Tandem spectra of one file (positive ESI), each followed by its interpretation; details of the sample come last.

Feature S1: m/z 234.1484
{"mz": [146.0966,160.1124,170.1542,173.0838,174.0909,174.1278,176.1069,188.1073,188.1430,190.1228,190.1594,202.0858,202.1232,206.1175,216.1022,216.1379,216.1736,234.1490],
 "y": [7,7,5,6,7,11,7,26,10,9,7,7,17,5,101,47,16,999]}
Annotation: The ion is C14H20NO2+. Observed at 0.7 min.

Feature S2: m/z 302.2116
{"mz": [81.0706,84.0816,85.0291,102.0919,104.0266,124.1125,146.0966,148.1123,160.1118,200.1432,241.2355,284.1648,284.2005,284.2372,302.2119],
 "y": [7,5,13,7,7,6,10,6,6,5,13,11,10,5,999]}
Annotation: Likely formula C19H27NO2 ([M+H]+, ion C19H28NO2+). Observed at 0.7 min.
Candidates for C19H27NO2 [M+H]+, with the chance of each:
C=CCCCCCCCC1C(=O)OC1CCc1cccnc1 0.24
none of these 0.76
Peaks:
302.2119: C19H28NO2+ (precursor)
160.1118: C11H14N+
148.1123: C10H14N+
146.0966: C10H12N+
124.1125: C8H14N+
104.0266: C7H4O+•
102.0919: C5H12NO+
85.0291: C4H5O2+
84.0816: C5H10N+
81.0706: C6H9+

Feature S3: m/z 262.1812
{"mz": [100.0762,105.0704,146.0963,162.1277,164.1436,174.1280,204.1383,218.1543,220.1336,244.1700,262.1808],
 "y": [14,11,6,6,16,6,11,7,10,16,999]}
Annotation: Best ion formula, uncertain: C16H24NO2+. Observed at 0.7 min.
Candidates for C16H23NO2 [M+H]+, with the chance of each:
CC1C=C2N3CCCC4C(=O)CC(C1)C24C(O)CC3 0.20
CC1C=C2N3CCCC4C(=O)CC(C1O)C24CCC3 0.04
none of these 0.76
Peaks:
262.1808: C16H24NO2+ (precursor)
244.1700: C16H22NO+ (H2O lost)
220.1336: C13H18NO2+ (C3H6 lost)
218.1543: C14H20NO+ (C2H4O lost)
204.1383: C13H18NO+ (C3H6O lost)
174.1280: C12H16N+ (C4H8O2 lost)
164.1436: C11H18N+ (C5H6O2 lost)
162.1277: C11H16N+
146.0963: C10H12N+
105.0704: C8H9+
100.0762: C5H10NO+

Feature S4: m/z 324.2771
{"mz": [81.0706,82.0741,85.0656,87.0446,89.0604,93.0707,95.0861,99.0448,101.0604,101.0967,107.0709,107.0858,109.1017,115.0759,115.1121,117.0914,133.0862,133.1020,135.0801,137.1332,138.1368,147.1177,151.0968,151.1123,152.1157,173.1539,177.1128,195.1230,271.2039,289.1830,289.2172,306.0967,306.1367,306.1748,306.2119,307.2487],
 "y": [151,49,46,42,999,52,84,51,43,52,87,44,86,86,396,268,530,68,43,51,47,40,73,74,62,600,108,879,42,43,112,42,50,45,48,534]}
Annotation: Small ions: 117.0914 C6H13O2+, 115.1121 C7H15O+, 115.0759 C6H11O2+, 109.1017 C8H13+, 107.0709 C4H11O3+, 101.0967 C6H13O+, 99.0448 C5H7O2+, 95.0861 C7H11+, 93.0707 C7H9+, 89.0604 C4H9O2+, 81.0706 C6H9+. No confident formula. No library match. Observed at 0.9 min.

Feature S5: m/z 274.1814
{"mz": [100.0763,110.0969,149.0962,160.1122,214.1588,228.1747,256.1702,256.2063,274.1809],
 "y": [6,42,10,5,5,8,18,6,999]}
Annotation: Candidate ion formulas, none certain: C17H24NO2+ 0.89. Top candidate: [M+H]+ of C17H23NO2. Assuming C17H24NO2+: fragments: 256.1702 C17H22NO+, 160.1122 C11H14N+, 149.0962 C10H13O+, 110.0969 C7H12N+, 100.0763 C5H10NO+. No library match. Observed at 0.7 min.

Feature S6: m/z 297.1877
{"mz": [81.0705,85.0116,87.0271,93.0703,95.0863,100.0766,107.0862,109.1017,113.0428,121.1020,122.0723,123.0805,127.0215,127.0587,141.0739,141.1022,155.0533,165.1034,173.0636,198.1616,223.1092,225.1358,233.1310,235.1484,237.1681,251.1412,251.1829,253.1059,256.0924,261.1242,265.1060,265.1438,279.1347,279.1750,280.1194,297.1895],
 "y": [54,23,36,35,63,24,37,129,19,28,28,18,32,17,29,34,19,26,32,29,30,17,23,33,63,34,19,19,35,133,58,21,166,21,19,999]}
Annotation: Precursor loses CH2O2 to 251.1829, C2H4O2 to 237.1681. Small ions: 121.1020 C9H13+, 109.1017 C8H13+, 107.0862 C8H11+, 95.0863 C7H11+, 93.0703 C7H9+, 81.0705 C6H9+. No confident formula. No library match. Observed at 0.7 min.

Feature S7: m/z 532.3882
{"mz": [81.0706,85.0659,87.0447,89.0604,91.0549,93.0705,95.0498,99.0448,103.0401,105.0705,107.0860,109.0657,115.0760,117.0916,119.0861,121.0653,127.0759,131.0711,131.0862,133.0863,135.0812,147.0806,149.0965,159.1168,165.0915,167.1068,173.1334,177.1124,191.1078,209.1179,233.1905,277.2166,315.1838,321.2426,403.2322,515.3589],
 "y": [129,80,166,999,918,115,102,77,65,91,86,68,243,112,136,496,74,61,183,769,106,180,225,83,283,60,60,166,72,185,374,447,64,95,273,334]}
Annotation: Small ions: 173.1334 C13H17+, 159.1168 C12H15+, 135.0812 C9H11O+, 131.0862 C10H11+, 131.0711 C6H11O3+, 127.0759 C7H11O2+, 121.0653 C8H9O+, 119.0861 C9H11+, 117.0916 C6H13O2+, 115.0760 C6H11O2+, 109.0657 C7H9O+, 107.0860 C8H11+, 105.0705 C8H9+, 103.0401 C4H7O3+, 99.0448 C5H7O2+, 95.0498 C6H7O+, 93.0705 C7H9+, 91.0549 C7H7+, 89.0604 C4H9O2+, 87.0447 C4H7O2+, 85.0659 C5H9O+, 81.0706 C6H9+. No confident formula. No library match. Observed at 0.9 min.

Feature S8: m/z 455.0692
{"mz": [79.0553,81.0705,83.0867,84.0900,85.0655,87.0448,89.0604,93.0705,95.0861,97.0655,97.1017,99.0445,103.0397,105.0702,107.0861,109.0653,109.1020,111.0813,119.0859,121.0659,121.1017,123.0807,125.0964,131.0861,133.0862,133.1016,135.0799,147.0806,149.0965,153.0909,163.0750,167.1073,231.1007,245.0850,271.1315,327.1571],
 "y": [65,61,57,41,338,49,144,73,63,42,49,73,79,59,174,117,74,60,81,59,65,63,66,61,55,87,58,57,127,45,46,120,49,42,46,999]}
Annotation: Small ions: 133.1016 C10H13+, 131.0861 C10H11+, 121.1017 C9H13+, 121.0659 C8H9O+, 119.0859 C9H11+, 111.0813 C7H11O+, 109.1020 C8H13+, 109.0653 C7H9O+, 107.0861 C8H11+, 105.0702 C8H9+, 103.0397 C4H7O3+, 99.0445 C5H7O2+, 95.0861 C7H11+, 93.0705 C7H9+, 89.0604 C4H9O2+, 85.0655 C5H9O+, 81.0705 C6H9+, 79.0553 C6H7+. No confident formula. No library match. Observed at 0.9 min.

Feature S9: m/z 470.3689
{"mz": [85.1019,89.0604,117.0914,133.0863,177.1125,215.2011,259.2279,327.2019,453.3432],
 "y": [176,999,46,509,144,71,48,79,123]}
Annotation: Tentatively CCCCCCCCCOCCOCCOCCOCCOCCOCCOCCO or a related isomer (C23H48O8, [M+NH4]+). Likely class: Organooxygen compounds. Observed at 0.9 min.
Candidates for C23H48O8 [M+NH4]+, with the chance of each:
CCCCCCCCCOCCOCCOCCOCCOCCOCCOCCO 0.37
none of these 0.63
Peaks:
453.3432: C23H49O8+ (NH3 lost)
327.2019: C14H31O8+
215.2011: C13H27O2+
177.1125: C8H17O4+
133.0863: C6H13O3+
117.0914: C6H13O2+
89.0604: C4H9O2+
85.1019: C6H13+

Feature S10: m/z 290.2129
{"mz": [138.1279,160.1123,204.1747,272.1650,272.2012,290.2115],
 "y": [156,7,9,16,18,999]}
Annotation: Candidate ion formulas, none certain: C18H28NO2+ 0.83. Top candidate: [M+H]+ of C18H27NO2. Assuming C18H28NO2+: peaks explained: 272.2012 C18H26NO+, 204.1747 C14H22N+, 160.1123 C11H14N+, 138.1279 C9H16N+. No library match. Observed at 0.7 min.

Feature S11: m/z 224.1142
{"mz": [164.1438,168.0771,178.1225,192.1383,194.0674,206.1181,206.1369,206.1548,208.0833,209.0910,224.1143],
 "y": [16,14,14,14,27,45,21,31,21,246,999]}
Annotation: Likely formula C9H13N5O2 ([M+H]+, ion C9H14N5O2+). Observed at 0.7 min.
Peaks:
224.1143: C9H14N5O2+ (precursor)
209.0910: C8H11N5O2+•
208.0833: C8H10N5O2+ (CH4 lost)
194.0674: C7H8N5O2+ (C2H6 lost)
168.0771: C7H10N3O2+ (C2H4N2 lost)

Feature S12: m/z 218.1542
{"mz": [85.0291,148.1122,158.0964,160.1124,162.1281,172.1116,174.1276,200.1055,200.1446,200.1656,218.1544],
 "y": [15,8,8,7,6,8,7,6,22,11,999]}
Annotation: Likely formula C14H19NO ([M+H]+, ion C14H20NO+). Observed at 0.7 min.
Candidates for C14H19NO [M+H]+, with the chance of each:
CC(=O)C1CCC(C)c2ccc(C)nc2C1 0.20
1-(4-phenylpiperidin-4-yl)propan-1-one, CCC(=O)C1(c2ccccc2)CCNCC1 0.06
none of these 0.74
Peaks:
218.1544: C14H20NO+ (precursor)
200.1446: C14H18N+ (H2O lost)
174.1276: C12H16N+ (C2H4O lost)
162.1281: C11H16N+ (C3H4O lost)
160.1124: C11H14N+ (C3H6O lost)
158.0964: C11H12N+ (C3H8O lost)
148.1122: C10H14N+ (C4H6O lost)

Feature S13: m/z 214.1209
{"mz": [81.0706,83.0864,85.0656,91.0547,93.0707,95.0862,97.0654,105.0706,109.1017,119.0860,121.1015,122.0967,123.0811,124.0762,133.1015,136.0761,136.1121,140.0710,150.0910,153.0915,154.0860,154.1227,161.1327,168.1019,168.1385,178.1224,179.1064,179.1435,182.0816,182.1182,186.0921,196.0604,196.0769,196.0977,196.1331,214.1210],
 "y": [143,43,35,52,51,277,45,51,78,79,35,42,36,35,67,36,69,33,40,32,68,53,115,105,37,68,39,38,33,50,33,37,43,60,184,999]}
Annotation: Best ion formula, uncertain: C12H17NNaO+. This ion alone may not settle the call. Observed at 0.7 min.
Peaks:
214.1210: C12H17NNaO+ (precursor)
161.1327: C12H17+ (NNaO lost)
154.1227: C9H16NO+ (C3HNa lost)
136.1121: C9H14N+ (C3H3NaO lost)
136.0761: C8H10NO+ (C4H7Na lost)
133.1015: C10H13+ (C2H4NNaO lost)
124.0762: C7H10NO+ (C5H7Na lost)
123.0811: C8H11O+ (C4H6NNa lost)
122.0967: C8H12N+ (C4H5NaO lost)
121.1015: C9H13+ (C3H4NNaO lost)
119.0860: C9H11+ (C3H6NNaO lost)
109.1017: C8H13+
105.0706: C8H9+
97.0654: C6H9O+
95.0862: C7H11+
93.0707: C7H9+
91.0547: C7H7+
85.0656: C5H9O+
83.0864: C6H11+
81.0706: C6H9+

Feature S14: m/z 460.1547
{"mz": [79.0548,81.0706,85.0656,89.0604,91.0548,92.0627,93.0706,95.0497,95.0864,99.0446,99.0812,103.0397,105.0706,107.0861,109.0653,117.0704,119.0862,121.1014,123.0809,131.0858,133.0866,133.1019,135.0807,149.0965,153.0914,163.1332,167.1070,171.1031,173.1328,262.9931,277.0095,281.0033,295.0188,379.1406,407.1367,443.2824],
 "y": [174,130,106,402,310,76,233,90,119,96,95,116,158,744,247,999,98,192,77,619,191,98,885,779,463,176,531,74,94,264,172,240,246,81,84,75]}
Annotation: Small ions: 173.1328 C13H17+, 171.1031 C9H15O3+, 163.1332 C8H19O3+, 133.1019 C10H13+, 133.0866 C6H13O3+, 131.0858 C10H11+, 123.0809 C8H11O+, 121.1014 C9H13+, 119.0862 C9H11+, 117.0704 C9H9+, 109.0653 C7H9O+, 107.0861 C8H11+, 105.0706 C8H9+, 103.0397 C4H7O3+, 99.0812 C6H11O+, 99.0446 C5H7O2+, 95.0864 C7H11+, 95.0497 C6H7O+, 93.0706 C7H9+, 91.0548 C7H7+, 89.0604 C4H9O2+, 85.0656 C5H9O+, 81.0706 C6H9+, 79.0548 C6H7+. No confident formula. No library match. Observed at 0.9 min.

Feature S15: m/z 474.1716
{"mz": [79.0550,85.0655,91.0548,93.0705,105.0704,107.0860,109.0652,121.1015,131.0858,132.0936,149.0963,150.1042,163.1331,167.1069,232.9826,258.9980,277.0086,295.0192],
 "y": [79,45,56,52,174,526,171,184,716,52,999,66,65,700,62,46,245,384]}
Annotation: Small ions: 163.1331 C8H19O3+, 131.0858 C10H11+, 121.1015 C9H13+, 109.0652 C7H9O+, 107.0860 C8H11+, 105.0704 C8H9+, 93.0705 C7H9+, 91.0548 C7H7+, 79.0550 C6H7+. Candidate ion formulas, none certain: C19H28N3O11+ 0.13. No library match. Observed at 0.9 min.

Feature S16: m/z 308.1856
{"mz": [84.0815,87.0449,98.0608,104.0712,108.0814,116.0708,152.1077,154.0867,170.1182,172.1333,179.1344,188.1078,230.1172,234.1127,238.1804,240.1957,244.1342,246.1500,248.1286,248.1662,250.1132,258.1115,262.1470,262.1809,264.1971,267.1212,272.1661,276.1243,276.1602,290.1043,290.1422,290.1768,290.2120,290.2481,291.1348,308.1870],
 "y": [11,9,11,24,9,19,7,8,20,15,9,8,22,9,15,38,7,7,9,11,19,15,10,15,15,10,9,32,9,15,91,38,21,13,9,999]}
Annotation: The ion is C17H26NO4+. Observed at 0.7 min.

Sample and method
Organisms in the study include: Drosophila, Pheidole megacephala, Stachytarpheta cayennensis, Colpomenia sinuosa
Instrument: Q Exactive
Extract: methanol (100%)
Method: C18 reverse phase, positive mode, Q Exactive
Material: seawater dissolved organic matter
Latitude and longitude as deposited: 21.64 N, 158.07 W
Project: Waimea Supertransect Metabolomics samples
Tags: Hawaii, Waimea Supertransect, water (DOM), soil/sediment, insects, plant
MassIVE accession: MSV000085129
